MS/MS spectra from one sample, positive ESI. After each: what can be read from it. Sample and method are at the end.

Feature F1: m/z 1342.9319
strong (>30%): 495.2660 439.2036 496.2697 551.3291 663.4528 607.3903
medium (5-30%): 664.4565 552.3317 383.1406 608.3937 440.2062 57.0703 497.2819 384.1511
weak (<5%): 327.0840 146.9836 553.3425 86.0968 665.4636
The ion is C84H130NO8P2+. Another ion of the same compound would help confirm this. Eluted at 7.3 min.

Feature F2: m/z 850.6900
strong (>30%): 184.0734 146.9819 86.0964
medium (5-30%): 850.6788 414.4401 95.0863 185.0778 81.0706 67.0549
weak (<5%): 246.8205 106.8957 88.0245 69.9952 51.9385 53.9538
Low-mass fragments fit 95.0863 C7H11+, 86.0964 C5H12N+, 81.0706 C6H9+, 67.0549 C5H7+. Eluted at 7.6 min.

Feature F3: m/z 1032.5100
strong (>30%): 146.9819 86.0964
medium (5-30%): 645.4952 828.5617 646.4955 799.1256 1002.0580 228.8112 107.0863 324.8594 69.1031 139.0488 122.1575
Low-mass fragments fit 107.0863 C8H11+, 86.0964 C5H12N+. Often a marker: 86.0964 (leucine or isoleucine immonium); isomers are possible. Eluted at 7.3 min.

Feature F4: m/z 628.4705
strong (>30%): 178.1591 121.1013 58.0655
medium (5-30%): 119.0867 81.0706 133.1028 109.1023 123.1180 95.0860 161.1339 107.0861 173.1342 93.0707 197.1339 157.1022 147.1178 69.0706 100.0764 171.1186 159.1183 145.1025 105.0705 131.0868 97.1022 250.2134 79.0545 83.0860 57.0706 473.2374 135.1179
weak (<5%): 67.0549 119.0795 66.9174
Low-mass fragments fit 157.1022 C12H13+, 147.1178 C11H15+, 135.1179 C10H15+, 121.1013 C9H13+, 107.0861 C8H11+, 105.0705 C8H9+, 100.0764 C5H10NO+, 97.1022 C7H13+, 95.0860 C7H11+, 93.0707 C7H9+, 83.0860 C6H11+, 81.0706 C6H9+, 79.0545 C6H7+, 69.0706 C5H9+, 58.0655 C3H8N+, 57.0706 C4H9+. Eluted at 6.0 min.

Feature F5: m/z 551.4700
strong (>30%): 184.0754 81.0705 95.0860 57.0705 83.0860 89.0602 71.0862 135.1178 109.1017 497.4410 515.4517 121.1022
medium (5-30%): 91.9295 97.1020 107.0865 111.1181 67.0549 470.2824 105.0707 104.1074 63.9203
Precursor loses 3 H2O to 497.4410. Low-mass fragments fit 135.1178 C10H15+, 109.1017 C8H13+, 107.0865 C8H11+, 105.0707 C8H9+, 104.1074 C5H14NO+, 97.1020 C7H13+, 95.0860 C7H11+, 89.0602 C4H9O2+, 83.0860 C6H11+, 81.0705 C6H9+, 71.0862 C5H11+, 67.0549 C5H7+, 57.0705 C4H9+. Often a marker: 104.1074 (choline), 89.0602 (polyethylene glycol unit); isomers are possible. Eluted at 6.1 min.

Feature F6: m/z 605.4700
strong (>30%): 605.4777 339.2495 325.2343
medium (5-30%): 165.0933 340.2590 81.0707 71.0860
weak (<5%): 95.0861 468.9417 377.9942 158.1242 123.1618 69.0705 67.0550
Low-mass fragments fit 95.0861 C7H11+, 81.0707 C6H9+, 71.0860 C5H11+, 69.0705 C5H9+. Eluted at 5.9 min.

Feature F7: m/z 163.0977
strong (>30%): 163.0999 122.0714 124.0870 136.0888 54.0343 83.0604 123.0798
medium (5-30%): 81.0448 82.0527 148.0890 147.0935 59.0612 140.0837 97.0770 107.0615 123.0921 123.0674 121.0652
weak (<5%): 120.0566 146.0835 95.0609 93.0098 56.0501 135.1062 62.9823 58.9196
Low-mass fragments fit 121.0652 C8H9O+, 97.0770 C5H9N2+, 83.0604 C4H7N2+, 81.0448 C4H5N2+, 59.0612 C2H7N2+, 54.0343 C3H4N+. Eluted at 7.6 min.

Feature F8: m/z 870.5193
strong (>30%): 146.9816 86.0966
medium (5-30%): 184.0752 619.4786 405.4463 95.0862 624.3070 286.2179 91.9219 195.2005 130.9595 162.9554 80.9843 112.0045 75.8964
Low-mass fragments fit 95.0862 C7H11+, 86.0966 C5H12N+. Eluted at 6.4 min.

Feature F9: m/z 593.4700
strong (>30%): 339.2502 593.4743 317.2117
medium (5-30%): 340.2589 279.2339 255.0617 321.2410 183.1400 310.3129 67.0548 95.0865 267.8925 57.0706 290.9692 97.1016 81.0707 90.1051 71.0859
Low-mass fragments fit 97.1016 C7H13+, 95.0865 C7H11+, 81.0707 C6H9+, 71.0859 C5H11+, 67.0548 C5H7+, 57.0706 C4H9+. Eluted at 6.3 min.

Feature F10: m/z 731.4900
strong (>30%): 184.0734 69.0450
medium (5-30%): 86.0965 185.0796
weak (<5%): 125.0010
Low-mass fragments fit 86.0965 C5H12N+, 69.0450 C3H5N2+. Eluted at 7.3 min.

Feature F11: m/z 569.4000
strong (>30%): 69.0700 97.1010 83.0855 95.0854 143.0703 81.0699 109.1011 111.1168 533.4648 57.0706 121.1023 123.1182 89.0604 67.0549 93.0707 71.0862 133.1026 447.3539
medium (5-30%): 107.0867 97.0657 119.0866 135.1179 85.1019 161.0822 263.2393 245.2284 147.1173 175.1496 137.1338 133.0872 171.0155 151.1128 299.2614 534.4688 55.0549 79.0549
Low-mass fragments fit 151.1128 C10H15O+, 147.1173 C11H15+, 111.1168 C8H15+, 109.1011 C8H13+, 97.1010 C7H13+, 97.0657 C6H9O+, 95.0854 C7H11+, 93.0707 C7H9+, 89.0604 C4H9O2+, 85.1019 C6H13+, 83.0855 C6H11+, 81.0699 C6H9+, 79.0549 C6H7+, 71.0862 C5H11+, 69.0700 C5H9+, 67.0549 C5H7+, 57.0706 C4H9+, 55.0549 C4H7+. Often a marker: 89.0604 (polyethylene glycol unit); isomers are possible. Eluted at 5.8 min.

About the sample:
Source: Homo sapiens
MS platform: Q Exactive
Preparation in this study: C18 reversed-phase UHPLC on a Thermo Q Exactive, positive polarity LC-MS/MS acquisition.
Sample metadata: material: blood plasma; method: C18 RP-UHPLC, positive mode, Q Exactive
Study: ONR HumanStudy
Tags: Sleep
Repository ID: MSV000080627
